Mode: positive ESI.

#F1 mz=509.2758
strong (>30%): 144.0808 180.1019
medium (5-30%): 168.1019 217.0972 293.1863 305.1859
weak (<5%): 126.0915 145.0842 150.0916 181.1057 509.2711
Small ions: 144.0808 C10H10N+. Candidate ion formulas, none certain: C28H37N4O5+ (95% of fragment height). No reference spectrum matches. RT = 3.8 min

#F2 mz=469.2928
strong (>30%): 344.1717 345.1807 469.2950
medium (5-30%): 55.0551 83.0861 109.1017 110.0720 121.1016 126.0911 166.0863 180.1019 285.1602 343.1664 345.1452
Ion formula C27H42NaO5+; adduct and structure open. This ion alone may not settle the call. Much of the strong signal is not assigned to this ion. RT = 3.9 min

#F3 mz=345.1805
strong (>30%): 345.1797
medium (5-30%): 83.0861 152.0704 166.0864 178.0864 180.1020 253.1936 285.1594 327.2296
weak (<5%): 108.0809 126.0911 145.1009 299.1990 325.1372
Ion formula probably C19H25N2O4+. This spectrum alone may not be enough to confirm it. RT = 3.9 min.
Peak assignments: 83.0861 C6H11+; 108.0809 C7H10N+; 126.0911 C7H12NO+; 145.1009 C11H13+; 152.0704 C8H10NO2+ (C11H15NO2 lost); 166.0864 C9H12NO2+ (C10H13NO2 lost); 178.0864 C10H12NO2+ (C9H13NO2 lost); 180.1020 C10H14NO2+ (C9H11NO2 lost); 285.1594 C17H21N2O2+ (C2H4O2 lost); 345.1797 C19H25N2O4+ precursor

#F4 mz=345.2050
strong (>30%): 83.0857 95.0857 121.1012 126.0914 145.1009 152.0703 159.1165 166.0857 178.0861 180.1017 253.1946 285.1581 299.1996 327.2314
Ion formula C21H29O4+; adduct and structure open. This scan alone may not settle the call. RT = 3.9 min

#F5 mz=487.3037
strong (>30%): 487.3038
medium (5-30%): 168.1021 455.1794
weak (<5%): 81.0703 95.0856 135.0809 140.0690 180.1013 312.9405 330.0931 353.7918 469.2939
Ion formula C27H44NaO6+; adduct and structure open. This scan alone may not settle the call. RT = 3.9 min

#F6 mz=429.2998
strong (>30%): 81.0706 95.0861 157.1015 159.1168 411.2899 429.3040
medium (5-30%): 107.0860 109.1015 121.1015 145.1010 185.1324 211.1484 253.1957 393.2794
Mass differences fit H2O to 411.2899, 2 H2O to 393.2794. Small ions: 159.1168 C12H15+, 157.1015 C12H13+, 145.1010 C11H13+, 121.1015 C9H13+, 109.1015 C8H13+, 107.0860 C8H11+, 95.0861 C7H11+. No formula scored well. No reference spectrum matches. RT = 3.9 min

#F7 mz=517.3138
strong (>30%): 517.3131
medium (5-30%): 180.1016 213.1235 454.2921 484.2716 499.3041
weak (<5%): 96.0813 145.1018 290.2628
Ion formula probably C28H46NaO7+. This scan alone may not settle the call. RT = 3.9 min

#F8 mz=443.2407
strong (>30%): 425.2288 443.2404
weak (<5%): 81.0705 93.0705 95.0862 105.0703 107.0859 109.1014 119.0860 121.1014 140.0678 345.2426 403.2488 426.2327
Ion formula C24H36NaO6+; adduct and structure open. This scan alone may not settle the call. RT = 4.0 min

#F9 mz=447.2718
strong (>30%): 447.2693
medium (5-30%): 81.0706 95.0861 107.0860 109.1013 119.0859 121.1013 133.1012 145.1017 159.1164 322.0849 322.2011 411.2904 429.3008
Small ions: 145.1017 C11H13+, 133.1012 C10H13+, 121.1013 C9H13+, 119.0859 C9H11+, 109.1013 C8H13+, 107.0860 C8H11+, 95.0861 C7H11+. No formula scored well. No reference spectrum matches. RT = 4.0 min

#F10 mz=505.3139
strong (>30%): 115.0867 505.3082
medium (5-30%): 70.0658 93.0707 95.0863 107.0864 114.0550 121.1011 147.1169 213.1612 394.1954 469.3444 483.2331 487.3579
Small ions: 147.1169 C11H15+, 121.1011 C9H13+, 115.0867 C5H11N2O+, 114.0550 C5H8NO2+, 70.0658 C4H8N+. Often a marker: 70.0658 (proline immonium); isomers are possible. No formula scored well. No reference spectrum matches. RT = 4.0 min

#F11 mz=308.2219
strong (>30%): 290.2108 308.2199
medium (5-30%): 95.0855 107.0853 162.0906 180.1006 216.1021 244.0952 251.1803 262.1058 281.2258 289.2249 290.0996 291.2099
Mass differences fit H2O to 290.2108. Small ions: 107.0853 C8H11+, 95.0855 C7H11+. No formula scored well. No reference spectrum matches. RT = 4.0 min

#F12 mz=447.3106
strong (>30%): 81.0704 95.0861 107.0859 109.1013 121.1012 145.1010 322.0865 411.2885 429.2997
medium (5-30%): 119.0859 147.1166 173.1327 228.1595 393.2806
Ion formula C27H43O5+; adduct and structure open. RT = 4.0 min.
Peak assignments: 81.0704 C6H9+; 95.0861 C7H11+; 107.0859 C8H11+; 109.1013 C8H13+; 119.0859 C9H11+; 121.1012 C9H13+; 145.1010 C11H13+; 147.1166 C11H15+; 173.1327 C13H17+; 393.2806 C27H37O2+ (3 H2O lost); 411.2885 C27H39O3+ (2 H2O lost); 429.2997 C27H41O4+ (H2O lost)

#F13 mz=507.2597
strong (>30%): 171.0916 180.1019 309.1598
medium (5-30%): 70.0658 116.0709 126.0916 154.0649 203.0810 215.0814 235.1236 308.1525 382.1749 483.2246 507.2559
Ion formula probably C28H35N4O5+. RT = 4.0 min.
Peak assignments: 70.0658 C4H8N+; 116.0709 C5H10NO2+; 126.0916 C7H12NO+; 154.0649 C11H8N+; 171.0916 C11H11N2+; 180.1019 C10H14NO2+; 203.0810 C11H11N2O2+; 215.0814 C12H11N2O2+; 235.1236 C16H15N2+; 309.1598 C19H21N2O2+ (C9H14N2O3 lost); 507.2559 C28H35N4O5+ precursor

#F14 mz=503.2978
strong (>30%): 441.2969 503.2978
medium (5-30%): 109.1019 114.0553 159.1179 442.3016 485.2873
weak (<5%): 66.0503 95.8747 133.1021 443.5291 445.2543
Ion formula probably C27H44NaO7+. RT = 4.1 min.
Peak assignments: 109.1019 C8H13+; 133.1021 C10H13+; 159.1179 C12H15+; 441.2969 C26H42NaO4+ (CH2O3 lost); 485.2873 C27H42NaO6+ (H2O lost); 503.2978 C27H44NaO7+ precursor
Possible structures for C27H44O7 [M+Na]+ (probability): 25S-Inokosterone, CC(CO)CCC(O)C(C)(O)C1CCC2(O)C3=CC(=O)C4CC(O)C(O)CC4(C)C3CCC12C (12%); Ecdysterone, CC(C)(O)CCC(O)C(C)(O)C1CCC2(O)C3=CC(=O)C4CC(O)C(O)CC4(C)C3CCC12C (8%); CC(C(O)CCC(C)(C)O)C1CCC2(O)C3=CC(=O)C4CC(O)C(O)CC4(C)C3CC(O)C12C (3%); other (77%)

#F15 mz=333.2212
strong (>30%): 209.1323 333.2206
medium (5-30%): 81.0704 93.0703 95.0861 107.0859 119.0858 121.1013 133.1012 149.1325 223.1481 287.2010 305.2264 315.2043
Ion formula probably C24H29O+. May be an in-source fragment. RT = 4.1 min.
Peak assignments: 81.0704 C6H9+; 93.0703 C7H9+; 95.0861 C7H11+; 107.0859 C8H11+; 119.0858 C9H11+; 121.1013 C9H13+; 133.1012 C10H13+; 149.1325 C11H17+ (C13H12O lost); 209.1323 C16H17+ (C8H12O lost); 223.1481 C17H19+ (C7H10O lost); 305.2264 C23H29+ (CO lost); 333.2206 C24H29O+ precursor

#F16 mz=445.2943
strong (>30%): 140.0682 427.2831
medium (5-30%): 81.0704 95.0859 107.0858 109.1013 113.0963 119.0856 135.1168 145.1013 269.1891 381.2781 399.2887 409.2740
Ion formula C27H41O5+; adduct and structure open. RT = 4.1 min.
Peak assignments: 81.0704 C6H9+; 95.0859 C7H11+; 107.0858 C8H11+; 109.1013 C8H13+; 113.0963 C7H13O+; 119.0856 C9H11+; 135.1168 C10H15+; 145.1013 C11H13+; 381.2781 C26H37O2+ (CH2O2 + H2O lost); 399.2887 C26H39O3+ (CH2O2 lost); 409.2740 C27H37O3+ (2 H2O lost)
Possible structures for C27H40O5 [M+H]+ (probability): CC1COC2(OC3CC4C5CCC6CC(O)CCC6(C)C5CC(=O)C4(C)C3C2C)C(=O)C1 (10%); CC1COC2(OC3CC4C5CC(=O)C6CC(O)CCC6(C)C5CCC4(C)C3C2C)C(=O)C1 (8%); other (82%)

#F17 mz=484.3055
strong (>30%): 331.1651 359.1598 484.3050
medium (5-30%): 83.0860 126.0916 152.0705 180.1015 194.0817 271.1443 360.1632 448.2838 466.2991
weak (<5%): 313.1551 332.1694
Ion formula probably C29H42NO5+. This ion alone may not settle the call. Much of the strong signal is not assigned to this ion. RT = 4.1 min

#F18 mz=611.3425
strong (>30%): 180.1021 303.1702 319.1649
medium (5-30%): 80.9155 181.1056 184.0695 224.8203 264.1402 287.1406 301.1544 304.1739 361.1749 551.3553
Likely formula C33H46N4O7 ([M+H]+, ion C33H47N4O7+). Likely class: Tetrapyrroles and derivatives. RT = 4.1 min.
Peak assignments: 180.1021 C10H14NO2+; 301.1544 C17H21N2O3+; 303.1702 C17H23N2O3+; 319.1649 C17H23N2O4+

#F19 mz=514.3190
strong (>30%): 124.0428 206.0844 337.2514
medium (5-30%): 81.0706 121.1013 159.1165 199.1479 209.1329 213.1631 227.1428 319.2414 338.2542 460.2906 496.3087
Tentatively CC(CCC(=O)NCCS(C)(=O)=O)C1CCC2C3C(O)CC4CC(O)CCC4(C)C3CC(O)C12C or a related isomer (C27H47NO6S, [M+H]+). RT = 4.1 min.
Peak assignments: 81.0706 C6H9+; 121.1013 C9H13+; 124.0428 C3H10NO2S+; 159.1165 C12H15+; 199.1479 C15H19+; 206.0844 C8H16NO3S+; 209.1329 C16H17+; 213.1631 C16H21+; 227.1428 C16H19O+; 319.2414 C24H31+ (C3H17NO6S lost); 496.3087 C27H46NO5S+ (H2O lost)
Possible structures for C27H47NO6S [M+H]+ (probability): CC(CCC(=O)NCCS(C)(=O)=O)C1CCC2C3C(O)CC4CC(O)CCC4(C)C3CC(O)C12C (25%); CC(CCC(=O)NCCS(C)(=O)=O)C1CCC2C3C(O)C(O)C4CC(O)CCC4(C)C3CCC12C (in silico) (6%); other (69%)

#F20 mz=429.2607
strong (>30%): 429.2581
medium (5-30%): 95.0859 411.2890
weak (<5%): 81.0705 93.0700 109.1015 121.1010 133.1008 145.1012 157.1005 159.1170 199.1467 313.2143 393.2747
Small ions: 159.1170 C12H15+, 145.1012 C11H13+, 133.1008 C10H13+, 121.1010 C9H13+, 109.1015 C8H13+, 95.0859 C7H11+, 93.0700 C7H9+, 81.0705 C6H9+. No formula scored well. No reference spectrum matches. RT = 4.2 min

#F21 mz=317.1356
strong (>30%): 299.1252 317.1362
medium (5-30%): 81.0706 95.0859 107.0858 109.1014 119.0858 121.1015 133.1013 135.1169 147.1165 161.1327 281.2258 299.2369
Likely formula C16H22O5 ([M+Na]+, ion C16H22NaO5+). RT = 4.2 min.
Peak assignments: 81.0706 C6H9+; 95.0859 C7H11+; 107.0858 C8H11+; 109.1014 C8H13+; 119.0858 C9H11+ (C7H11NaO5 lost); 121.1015 C9H13+ (C7H9NaO5 lost); 133.1013 C10H13+ (C6H9NaO5 lost); 135.1169 C10H15+ (C6H7NaO5 lost); 147.1165 C11H15+ (C5H7NaO5 lost); 161.1327 C12H17+ (C4H5NaO5 lost); 299.1252 C16H20NaO4+ (H2O lost); 317.1362 C16H22NaO5+ precursor

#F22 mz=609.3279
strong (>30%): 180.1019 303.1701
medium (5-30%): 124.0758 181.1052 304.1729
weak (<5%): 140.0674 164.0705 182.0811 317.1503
Ion formula probably C33H45N4O7+. RT = 4.2 min.
Peak assignments: 124.0758 C7H10NO+; 180.1019 C10H14NO2+; 303.1701 C17H23N2O3+

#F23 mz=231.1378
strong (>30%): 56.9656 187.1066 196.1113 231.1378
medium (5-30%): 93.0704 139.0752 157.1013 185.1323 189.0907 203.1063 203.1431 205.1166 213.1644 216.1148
Ion formula C15H19O2+; adduct and structure open. RT = 4.2 min.
Peak assignments: 93.0704 C7H9+ (C8H10O2 lost); 139.0752 C8H11O2+ (C7H8 lost); 157.1013 C12H13+ (C3H6O2 lost); 185.1323 C14H17+ (CH2O2 lost); 189.0907 C12H13O2+ (C3H6 lost); 203.1063 C13H15O2+ (C2H4 lost); 203.1431 C14H19O+ (CO lost); 216.1148 C14H16O2+•; 231.1378 C15H19O2+ precursor

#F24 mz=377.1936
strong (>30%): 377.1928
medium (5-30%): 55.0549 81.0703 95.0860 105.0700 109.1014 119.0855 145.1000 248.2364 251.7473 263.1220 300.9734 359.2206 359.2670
Ion formula probably C19H30NaO6+. This scan alone may not settle the call. RT = 4.2 min

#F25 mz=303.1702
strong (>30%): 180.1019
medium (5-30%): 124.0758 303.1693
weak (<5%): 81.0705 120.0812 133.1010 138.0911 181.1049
Ion formula probably C17H23N2O3+. RT = 4.2 min.
Peak assignments: 124.0758 C7H10NO+ (C10H13NO2 lost); 180.1019 C10H14NO2+ (C7H9NO lost); 303.1693 C17H23N2O3+ precursor

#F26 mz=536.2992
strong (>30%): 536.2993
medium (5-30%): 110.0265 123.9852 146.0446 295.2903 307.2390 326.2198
Ion formula probably C27H47NNaO6S+. This ion alone may not settle the call. RT = 4.2 min.
Peak assignments: 110.0265 C2H8NO2S+; 146.0446 C5H8NO4+; 536.2993 C27H47NNaO6S+ precursor

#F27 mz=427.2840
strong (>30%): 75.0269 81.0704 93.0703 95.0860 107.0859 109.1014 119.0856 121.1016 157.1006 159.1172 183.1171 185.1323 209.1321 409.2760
Ion formula C27H39O4+; adduct and structure open. RT = 4.2 min.
Peak assignments: 81.0704 C6H9+; 93.0703 C7H9+; 95.0860 C7H11+; 107.0859 C8H11+; 109.1014 C8H13+; 119.0856 C9H11+; 121.1016 C9H13+; 157.1006 C12H13+; 159.1172 C12H15+; 183.1171 C14H15+; 185.1323 C14H17+; 209.1321 C16H17+

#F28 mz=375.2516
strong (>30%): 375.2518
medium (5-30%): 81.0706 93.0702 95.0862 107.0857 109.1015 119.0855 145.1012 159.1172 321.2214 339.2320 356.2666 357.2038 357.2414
Tentatively Digitoxigenin, CC12CCC(O)CC1CCC1C2CCC2(C)C(C3=CC(=O)OC3)CCC12O or a related isomer (C23H34O4, [M+H]+). RT = 4.2 min.
Peak assignments: 81.0706 C6H9+; 93.0702 C7H9+; 95.0862 C7H11+; 107.0857 C8H11+; 109.1015 C8H13+; 119.0855 C9H11+; 145.1012 C11H13+; 159.1172 C12H15+; 321.2214 C23H29O+ (3 H2O lost); 339.2320 C23H31O2+ (2 H2O lost); 375.2518 C23H35O4+ precursor
Possible structures for C23H34O4 [M+H]+ (probability): Rostafuroxin, CC12CCC(O)CC1CCC1C2CCC2(C)C(O)(c3ccoc3)CCC12O (18%); Digitoxigenin, CC12CCC(O)CC1CCC1C2CCC2(C)C(C3=CC(=O)OC3)CCC12O (17%); CC12CCC(O)CC1CCC1(O)C2CCC2(C)C(C3=CC(=O)OC3)CCC21 (3%); other (62%)

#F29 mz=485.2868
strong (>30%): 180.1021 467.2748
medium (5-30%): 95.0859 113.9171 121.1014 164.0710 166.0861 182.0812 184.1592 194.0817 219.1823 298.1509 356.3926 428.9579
Ion formula probably C27H42NaO6+. This scan alone may not settle the call. RT = 4.3 min

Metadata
Source: Rattus norvegicus
Mass spectrometer: Q Exactive
Preparation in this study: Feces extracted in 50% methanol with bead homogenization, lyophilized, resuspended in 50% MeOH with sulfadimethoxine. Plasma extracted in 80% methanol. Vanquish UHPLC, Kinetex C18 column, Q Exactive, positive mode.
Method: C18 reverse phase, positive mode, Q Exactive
Latitude and longitude as deposited: 42.06 N, 87.67 W
Treatment: prebiotic diet (GOS and polydextrose)
Time: time point 3
Sleep: ad libitum
Material: feces
Strain: Sprague Dawley
Extract: methanol-water methanol-water (1:1)
Data set: ONR Primary - Stool and Plasma
Accession: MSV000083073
